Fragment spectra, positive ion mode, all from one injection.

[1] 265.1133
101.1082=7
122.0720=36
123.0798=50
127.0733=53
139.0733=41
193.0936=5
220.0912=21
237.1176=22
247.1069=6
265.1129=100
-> Tentative composition C12H17N4OS+. Confidence 0.55. Observed at 2.5 min.
Assigned peaks: 101.1082 = C5H13N2+ (loss of C7H4N2OS); 122.0720 = C6H8N3+ (loss of C6H9NOS); 123.0798 = C6H9N3+•; 220.0912 = C11H14N3S+ (loss of CH3NO); 237.1176 = C11H17N4S+ (loss of CO); 265.1129 = precursor

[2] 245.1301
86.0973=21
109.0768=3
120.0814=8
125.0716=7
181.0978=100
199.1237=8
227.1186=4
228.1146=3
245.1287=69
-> [M+H]+ of C14H16N2O2; probably cyclo(L-Phe-D-Pro), O=C1NC(Cc2ccccc2)C(=O)N2CCCC12 or a near isomer. Likely class: Carboxylic acids and derivatives. Confidence 0.73. Observed at 2.6 min.
Assigned peaks: 86.0973 = C5H12N+ (loss of C9H5NO2); 120.0814 = C8H10N+ (loss of C6H7NO2); 125.0716 = C6H9N2O+ (loss of C8H8O); 181.0978 = C9H13N2O2+ (loss of C5H4); 199.1237 = C13H15N2+ (loss of CH2O2); 245.1287 = precursor
Candidates, with the chance of each: cyclo(L-Phe-D-Pro), O=C1NC(Cc2ccccc2)C(=O)N2CCCC12 as [M+H]+ (0.42); Prolylyphenylalanine, O=C(O)C(Cc1ccccc1)NC(=O)C1CCCN1 as [M+H-H2O]+ (0.03); something else (0.55)

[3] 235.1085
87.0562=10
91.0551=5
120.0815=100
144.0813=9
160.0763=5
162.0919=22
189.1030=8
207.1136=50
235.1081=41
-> [M+H]+ of C12H14N2O3; a weak lead is CYCLO(-PHE-SER), O=C1NC(Cc2ccccc2)C(=O)NC1CO or something close to it. Likely class: Carboxylic acids and derivatives. Confidence 0.62. Observed at 1.9 min.
Assigned peaks: 87.0562 = C3H7N2O+ (loss of C9H8O2); 91.0551 = C7H7+ (loss of C5H8N2O3); 120.0815 = C8H10N+ (loss of C4H5NO3); 144.0813 = C10H10N+ (loss of C2H5NO3); 160.0763 = C10H10NO+ (loss of C2H5NO2); 162.0919 = C10H12NO+ (loss of C2H3NO2); 189.1030 = C11H13N2O+ (loss of CH2O2); 207.1136 = C11H15N2O2+ (loss of CO); 235.1081 = precursor
Candidates, with the chance of each: CYCLO(-PHE-SER), O=C1NC(Cc2ccccc2)C(=O)NC1CO as [M+H]+ (0.62); Ser-phe, NC(CO)C(=O)NC(Cc1ccccc1)C(=O)O as [M+H-H2O]+ (0.06); something else (0.32)

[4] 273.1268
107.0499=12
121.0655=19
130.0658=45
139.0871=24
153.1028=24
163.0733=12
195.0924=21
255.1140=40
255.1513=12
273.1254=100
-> By mass alone: 153.1028 C8H13N2O+, 139.0871 C7H11N2O+, 121.0655 C8H9O+, 107.0499 C7H7O+. Observed at 2.9 min.

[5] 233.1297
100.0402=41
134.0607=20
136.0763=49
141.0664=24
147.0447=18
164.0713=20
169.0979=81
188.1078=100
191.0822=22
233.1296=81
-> Tentative composition C13H17N2O2+. This scan alone may not settle the call. Confidence 0.76. Observed at 2.2 min.
Assigned peaks: 100.0402 = C4H6NO2+ (loss of C9H11N); 134.0607 = C8H8NO+ (loss of C5H9NO); 136.0763 = C8H10NO+ (loss of C5H7NO); 141.0664 = C6H9N2O2+ (loss of C7H8); 147.0447 = C9H7O2+ (loss of C4H10N2); 164.0713 = C9H10NO2+ (loss of C4H7N); 169.0979 = C8H13N2O2+ (loss of C5H4); 188.1078 = C12H14NO+ (loss of CH3NO); 191.0822 = C10H11N2O2+ (loss of C3H6); 233.1296 = precursor

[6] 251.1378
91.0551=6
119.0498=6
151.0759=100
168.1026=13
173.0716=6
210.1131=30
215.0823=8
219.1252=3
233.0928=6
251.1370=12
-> Tentative composition C11H20N2NaO3+. This scan alone may not settle the call. Confidence 0.69. Observed at 2.7 min.
Assigned peaks: 91.0551 = C7H7+ (loss of C4H13N2NaO3); 119.0498 = C8H7O+ (loss of C3H13N2NaO2); 151.0759 = C9H11O2+ (loss of C2H9N2NaO); 168.1026 = C9H14NO2+ (loss of C2H6NNaO); 210.1131 = C11H16NO3+ (loss of H4NNa); 251.1370 = precursor

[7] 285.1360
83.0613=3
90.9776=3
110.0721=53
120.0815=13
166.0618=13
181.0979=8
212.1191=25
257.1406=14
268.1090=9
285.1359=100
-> [M+H]+ of C15H16N4O2; probably CYCLO(-HIS-PHE), O=C1NC(Cc2cnc[nH]2)C(=O)NC1Cc1ccccc1 or a near isomer. Likely class: Carboxylic acids and derivatives. Confidence 0.71. Observed at 1.7 min.
Assigned peaks: 83.0613 = C4H7N2+; 110.0721 = C5H8N3+ (loss of C10H9NO2); 120.0815 = C8H10N+ (loss of C7H7N3O2); 166.0618 = C7H8N3O2+ (loss of C8H9N); 181.0979 = C9H13N2O2+ (loss of C6H4N2); 212.1191 = C13H14N3+ (loss of C2H3NO2); 257.1406 = C14H17N4O+ (loss of CO); 268.1090 = C15H14N3O2+ (loss of NH3); 285.1359 = precursor
Candidates, with the chance of each: CYCLO(-HIS-PHE), O=C1NC(Cc2cnc[nH]2)C(=O)NC1Cc1ccccc1 as [M+H]+ (0.71); Phe-his, NC(Cc1ccccc1)C(=O)NC(Cc1cnc[nH]1)C(=O)O as [M+H-H2O]+ (0.09); something else (0.20)

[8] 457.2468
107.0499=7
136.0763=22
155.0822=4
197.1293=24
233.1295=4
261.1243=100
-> [M+H]+ of C24H32N4O5; a weak lead is Mabetailiamide, CC(C)C1NC(=O)C2CCCN2C(=O)C(Cc2ccc(O)cc2)NC(=O)C2CCCN2C1=O or something close to it. Likely class: Carboxylic acids and derivatives. Confidence 0.59. Observed at 2.3 min.
Assigned peaks: 107.0499 = C7H7O+; 136.0763 = C8H10NO+; 155.0822 = C7H11N2O2+; 197.1293 = C10H17N2O2+; 261.1243 = C14H17N2O3+ (loss of C10H16N2O2)
Candidates for C24H32N4O5 [M+H]+, with the chance of each: Mabetailiamide, CC(C)C1NC(=O)C2CCCN2C(=O)C(Cc2ccc(O)cc2)NC(=O)C2CCCN2C1=O (0.59); something else (0.41)

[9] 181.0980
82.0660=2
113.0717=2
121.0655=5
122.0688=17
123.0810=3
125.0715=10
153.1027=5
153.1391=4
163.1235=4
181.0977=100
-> Composition C9H13N2O2+; not identified further. Confidence 0.94. Observed at 2.8 min.
Assigned peaks: 82.0660 = C5H8N+ (loss of C4H5NO2); 113.0717 = C5H9N2O+ (loss of C4H4O); 121.0655 = C8H9O+ (loss of CH4N2O); 123.0810 = C8H11O+ (loss of CH2N2O); 125.0715 = C6H9N2O+ (loss of C3H4O); 153.1027 = C8H13N2O+ (loss of CO); 181.0977 = precursor

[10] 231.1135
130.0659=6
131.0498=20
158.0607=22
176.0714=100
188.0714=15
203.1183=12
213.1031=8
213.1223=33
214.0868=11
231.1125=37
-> Tentative composition C13H15N2O2+. Confidence 0.55. Observed at 1.9 min.
Assigned peaks: 130.0659 = C9H8N+ (loss of C4H7NO2); 131.0498 = C9H7O+ (loss of C4H8N2O); 158.0607 = C10H8NO+ (loss of C3H7NO); 176.0714 = C10H10NO2+ (loss of C3H5N); 188.0714 = C11H10NO2+ (loss of C2H5N); 203.1183 = C12H15N2O+ (loss of CO); 213.1031 = C13H13N2O+ (loss of H2O); 214.0868 = C13H12NO2+ (loss of NH3); 231.1125 = precursor

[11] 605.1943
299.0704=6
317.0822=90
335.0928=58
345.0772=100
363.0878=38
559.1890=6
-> Formula candidates: C35H29N2O8+ 0.58; C27H33N4O10S+ 0.16. The first would be C35H28N2O8 as [M+H]+. Assuming C35H29N2O8+: peaks explained: 559.1890 C34H27N2O6+, 363.0878 C21H15O6+, 345.0772 C21H13O5+, 335.0928 C20H15O5+, 317.0822 C20H13O4+. Observed at 2.2 min.

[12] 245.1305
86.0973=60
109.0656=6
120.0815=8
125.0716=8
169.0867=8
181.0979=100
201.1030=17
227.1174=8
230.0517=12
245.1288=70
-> By mass alone: 125.0716 C6H9N2O+, 120.0815 C8H10N+, 109.0656 C7H9O+, 86.0973 C5H12N+. Possible markers: 86.0973 (leucine or isoleucine immonium). Observed at 2.7 min.

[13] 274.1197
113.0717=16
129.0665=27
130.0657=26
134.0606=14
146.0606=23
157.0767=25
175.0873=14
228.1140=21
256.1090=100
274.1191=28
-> [M+H]+ of C14H15N3O3; a weak lead is CC1NC(=O)C2CC3(O)c4ccccc4NC3N2C1=O or something close to it. Likely class: Indoles and derivatives. Confidence 0.50. Observed at 2.3 min.
Assigned peaks: 113.0717 = C5H9N2O+ (loss of C9H7NO2); 129.0665 = C5H9N2O2+ (loss of C9H7NO); 130.0657 = C9H8N+ (loss of C5H8N2O3); 134.0606 = C8H8NO+ (loss of C6H8N2O2); 146.0606 = C9H8NO+ (loss of C5H8N2O2); 157.0767 = C10H9N2+ (loss of C4H7NO3); 175.0873 = C10H11N2O+ (loss of C4H5NO2); 228.1140 = C13H14N3O+ (loss of CH2O2); 256.1090 = C14H14N3O2+ (loss of H2O); 274.1191 = precursor
Candidates for C14H15N3O3 [M+H]+, with the chance of each: CC1NC(=O)C2CC3(O)c4ccccc4NC3N2C1=O (0.32); something else (0.68)

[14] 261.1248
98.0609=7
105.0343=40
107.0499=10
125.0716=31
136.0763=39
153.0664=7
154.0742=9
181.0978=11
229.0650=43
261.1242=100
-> Composition C14H17N2O3+; not identified further. Likely class: Carboxylic acids and derivatives. Confidence 1.00. Observed at 1.8 min.
Assigned peaks: 98.0609 = C5H8NO+ (loss of C9H9NO2); 105.0343 = C7H5O+ (loss of C7H12N2O2); 107.0499 = C7H7O+ (loss of C7H10N2O2); 125.0716 = C6H9N2O+ (loss of C8H8O2); 136.0763 = C8H10NO+ (loss of C6H7NO2); 153.0664 = C7H9N2O2+ (loss of C7H8O); 154.0742 = C7H10N2O2+•; 181.0978 = C9H13N2O2+ (loss of C5H4O); 261.1242 = precursor

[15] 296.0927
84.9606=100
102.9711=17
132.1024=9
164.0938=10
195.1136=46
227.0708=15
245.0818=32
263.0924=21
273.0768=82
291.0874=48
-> By mass alone: 164.0938 C7H10N5+, 132.1024 C6H14NO2+. Observed at 1.6 min.

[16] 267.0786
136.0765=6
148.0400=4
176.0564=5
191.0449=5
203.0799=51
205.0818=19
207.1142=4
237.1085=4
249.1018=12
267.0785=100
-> By mass alone: 136.0765 C8H10NO+. Observed at 1.8 min.

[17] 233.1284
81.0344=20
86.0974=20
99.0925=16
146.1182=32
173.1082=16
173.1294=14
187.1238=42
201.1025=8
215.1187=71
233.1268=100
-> Losses from the precursor: H2O to 215.1187, CH4O to 201.1025, CH2O2 to 187.1238, C2H4O2 to 173.1082. By mass alone: 173.1082 C11H13N2+, 99.0925 C5H11N2+, 86.0974 C5H12N+, 81.0344 C5H5O+. Possible markers: 86.0974 (leucine or isoleucine immonium). Observed at 2.5 min.

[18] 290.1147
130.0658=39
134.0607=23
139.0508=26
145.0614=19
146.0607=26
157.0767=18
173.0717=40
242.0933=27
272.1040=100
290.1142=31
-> [M+H]+ of C14H15N3O4; a weak lead is O=C1NC(CO)C(=O)N2C1CC1(O)c3ccccc3NC21 or something close to it. Likely class: Indoles and derivatives. Confidence 0.50. Observed at 1.9 min.
Assigned peaks: 130.0658 = C9H8N+ (loss of C5H8N2O4); 134.0607 = C8H8NO+ (loss of C6H8N2O3); 139.0508 = C6H7N2O2+ (loss of C8H9NO2); 145.0614 = C5H9N2O3+ (loss of C9H7NO); 146.0607 = C9H8NO+ (loss of C5H8N2O3); 157.0767 = C10H9N2+ (loss of C4H7NO4); 173.0717 = C10H9N2O+ (loss of C4H7NO3); 242.0933 = C13H12N3O2+ (loss of CH4O2); 272.1040 = C14H14N3O3+ (loss of H2O); 290.1142 = precursor
Candidates for C14H15N3O4 [M+H]+, with the chance of each: O=C1NC(CO)C(=O)N2C1CC1(O)c3ccccc3NC21 (0.38); something else (0.62)

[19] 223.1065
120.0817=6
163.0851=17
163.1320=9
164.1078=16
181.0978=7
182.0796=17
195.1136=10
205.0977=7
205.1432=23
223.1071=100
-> Tentative composition C9H16N2NaO3+. Another ion of the same compound would help confirm this. Observed at 1.6 min.

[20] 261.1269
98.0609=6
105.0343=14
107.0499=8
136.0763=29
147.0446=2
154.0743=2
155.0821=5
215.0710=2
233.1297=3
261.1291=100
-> Formula candidates: C11H21N2O3S+ 0.50. The first would be C11H20N2O3S as [M+H]+. Assuming C11H21N2O3S+: main product ions: 155.0821 C7H11N2O2+, 136.0763 C8H10NO+, 107.0499 C7H7O+, 105.0343 C7H5O+, 98.0609 C5H8NO+. Observed at 1.8 min.

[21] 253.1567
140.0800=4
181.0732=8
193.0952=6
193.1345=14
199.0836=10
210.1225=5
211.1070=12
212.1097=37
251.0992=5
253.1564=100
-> Losses from the precursor: C2H4O2 to 193.1345. Observed at 1.6 min.

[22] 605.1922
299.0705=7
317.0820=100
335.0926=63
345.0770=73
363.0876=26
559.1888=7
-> Formula candidates: C33H30N2NaO8+ 0.40. Observed at 2.3 min.

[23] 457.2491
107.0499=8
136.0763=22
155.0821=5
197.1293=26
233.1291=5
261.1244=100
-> [M+H]+ of C24H32N4O5; a weak lead is Mabetailiamide, CC(C)C1NC(=O)C2CCCN2C(=O)C(Cc2ccc(O)cc2)NC(=O)C2CCCN2C1=O or something close to it. Likely class: Carboxylic acids and derivatives. Confidence 0.59. Observed at 2.3 min.
Assigned peaks: 107.0499 = C7H7O+; 136.0763 = C8H10NO+; 155.0821 = C7H11N2O2+; 197.1293 = C10H17N2O2+; 233.1291 = C13H17N2O2+; 261.1244 = C14H17N2O3+ (loss of C10H16N2O2)
Candidates for C24H32N4O5 [M+H]+, with the chance of each: Mabetailiamide, CC(C)C1NC(=O)C2CCCN2C(=O)C(Cc2ccc(O)cc2)NC(=O)C2CCCN2C1=O (0.59); something else (0.41)

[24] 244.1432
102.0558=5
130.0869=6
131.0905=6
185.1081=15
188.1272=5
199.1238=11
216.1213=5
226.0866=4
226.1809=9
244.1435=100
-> Tentative composition C12H19N3NaO+. Another ion of the same compound would help confirm this. Observed at 2.9 min.

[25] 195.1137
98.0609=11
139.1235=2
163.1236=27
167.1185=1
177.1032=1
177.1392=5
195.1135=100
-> Composition C10H15N2O2+; not identified further. Observed at 1.8 min.

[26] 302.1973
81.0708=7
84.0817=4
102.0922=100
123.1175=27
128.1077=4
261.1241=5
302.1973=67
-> [M+H]+ of C15H27NO5; best candidate, uncertain: CC1(C)CC(OC(=O)CCC(=O)O)CC(C)(C)N1CCO. Confidence 0.65. Observed at 1.6 min.
Assigned peaks: 81.0708 = C6H9+; 84.0817 = C5H10N+; 102.0922 = C5H12NO+; 123.1175 = C9H15+ (loss of C6H13NO5); 302.1973 = precursor
Candidates for C15H27NO5 [M+H]+, with the chance of each: CC1(C)CC(OC(=O)CCC(=O)O)CC(C)(C)N1CCO (0.65); CC1(C)CC(O)CC(C)(C)N1CCOC(=O)CCC(=O)O (0.05); CCON1C(C)(C)CC(OC(=O)CCC(=O)O)CC1(C)C (0.04); CC(O)N1C(C)(C)CC(OC(=O)CCC(=O)O)CC1(C)C (0.03); something else (0.23)

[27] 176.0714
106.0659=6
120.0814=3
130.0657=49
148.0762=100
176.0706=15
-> Composition C10H10NO2+; not identified further. This scan alone may not settle the call. Confidence 0.98. Observed at 2.8 min.
Assigned peaks: 106.0659 = C7H8N+ (loss of C3H2O2); 130.0657 = C9H8N+ (loss of CH2O2); 148.0762 = C9H10NO+ (loss of CO); 176.0706 = precursor

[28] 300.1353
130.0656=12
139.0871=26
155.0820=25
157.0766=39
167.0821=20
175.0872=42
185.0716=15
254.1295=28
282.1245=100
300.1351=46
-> [M+H]+ of C16H17N3O3; a weak lead is O=C1C2CC3(O)c4ccccc4NC3N2C(=O)C2CCCN12 or something close to it. Likely class: Indoles and derivatives. Confidence 0.52. Observed at 2.8 min.
Assigned peaks: 130.0656 = C9H8N+ (loss of C7H10N2O3); 139.0871 = C7H11N2O+ (loss of C9H7NO2); 155.0820 = C7H11N2O2+ (loss of C9H7NO); 157.0766 = C10H9N2+ (loss of C6H9NO3); 167.0821 = C8H11N2O2+ (loss of C8H7NO); 175.0872 = C10H11N2O+ (loss of C6H7NO2); 185.0716 = C11H9N2O+ (loss of C5H9NO2); 254.1295 = C15H16N3O+ (loss of CH2O2); 282.1245 = C16H16N3O2+ (loss of H2O); 300.1351 = precursor
Candidates for C16H17N3O3 [M+H]+, with the chance of each: O=C1C2CC3(O)c4ccccc4NC3N2C(=O)C2CCCN12 (0.52); something else (0.48)

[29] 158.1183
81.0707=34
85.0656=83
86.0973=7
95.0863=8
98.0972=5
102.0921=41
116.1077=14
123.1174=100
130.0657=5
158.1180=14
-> Likely formula C8H15NO2 ([M+H]+, ion C8H16NO2+). Confidence 0.75. Observed at 2.4 min.
Assigned peaks: 81.0707 = C6H9+ (loss of C2H7NO2); 85.0656 = C5H9O+ (loss of C3H7NO); 86.0973 = C5H12N+ (loss of C3H4O2); 95.0863 = C7H11+ (loss of CH5NO2); 98.0972 = C6H12N+ (loss of C2H4O2); 102.0921 = C5H12NO+ (loss of C3H4O); 116.1077 = C6H14NO+ (loss of C2H2O); 158.1180 = precursor

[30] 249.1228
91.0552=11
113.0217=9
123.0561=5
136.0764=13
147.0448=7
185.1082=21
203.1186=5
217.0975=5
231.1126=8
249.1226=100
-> Losses from the precursor: H2O to 231.1126, CH4O to 217.0975, CH2O2 to 203.1186. By mass alone: 136.0764 C8H10NO+, 123.0561 C6H7N2O+, 91.0552 C7H7+. Possible markers: 136.0764 (tyrosine immonium), 91.0552 (benzyl or tropylium). Observed at 2.2 min.

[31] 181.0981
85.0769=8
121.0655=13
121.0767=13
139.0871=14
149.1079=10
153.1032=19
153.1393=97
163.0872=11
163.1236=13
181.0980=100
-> Tentative composition C9H13N2O2+. Observed at 2.1 min.

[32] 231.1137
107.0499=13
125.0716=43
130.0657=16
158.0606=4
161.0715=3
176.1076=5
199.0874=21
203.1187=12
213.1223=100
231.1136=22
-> Likely formula C13H14N2O2 ([M+H]+, ion C13H15N2O2+). Confidence 0.88. Observed at 2.1 min.
Assigned peaks: 107.0499 = C7H7O+ (loss of C6H8N2O); 125.0716 = C6H9N2O+ (loss of C7H6O); 130.0657 = C9H8N+ (loss of C4H7NO2); 158.0606 = C10H8NO+ (loss of C3H7NO); 176.1076 = C11H14NO+ (loss of C2HNO); 199.0874 = C12H11N2O+ (loss of CH4O); 203.1187 = C12H15N2O+ (loss of CO); 231.1136 = precursor

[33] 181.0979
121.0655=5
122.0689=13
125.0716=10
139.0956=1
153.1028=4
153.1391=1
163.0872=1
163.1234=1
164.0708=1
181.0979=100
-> Composition C9H13N2O2+; not identified further. Possibly formed in the source. Confidence 0.99. Observed at 2.7 min.
Assigned peaks: 121.0655 = C8H9O+ (loss of CH4N2O); 125.0716 = C6H9N2O+ (loss of C3H4O); 153.1028 = C8H13N2O+ (loss of CO); 163.0872 = C9H11N2O+ (loss of H2O); 164.0708 = C9H10NO2+ (loss of NH3); 181.0979 = precursor

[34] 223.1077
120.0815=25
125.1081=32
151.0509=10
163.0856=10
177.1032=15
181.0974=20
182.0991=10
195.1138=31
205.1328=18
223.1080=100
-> Tentative composition C11H15N2O3+. This scan alone may not settle the call. Confidence 0.73. Observed at 1.8 min.
Assigned peaks: 120.0815 = C8H10N+ (loss of C3H5NO3); 125.1081 = C7H13N2+ (loss of C4H2O3); 151.0509 = C7H7N2O2+ (loss of C4H8O); 177.1032 = C10H13N2O+ (loss of CH2O2); 181.0974 = C9H13N2O2+ (loss of C2H2O); 195.1138 = C10H15N2O2+ (loss of CO); 223.1080 = precursor

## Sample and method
Listed for the study as a whole: Epicoccum, Bacillus
MS platform: Q Exactive
Preparation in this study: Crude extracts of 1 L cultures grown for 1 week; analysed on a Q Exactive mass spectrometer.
Study design: Crude extracts of fungal and bacterial strains isolated from citrus trees under high citrus greening (HLB) pressure were profiled by LC-MS. All strains inhibited Liberibacter crescens in vitro. The design has no replicated comparison groups.
Material: crude extract of culture
Time: 1 week
Dataset: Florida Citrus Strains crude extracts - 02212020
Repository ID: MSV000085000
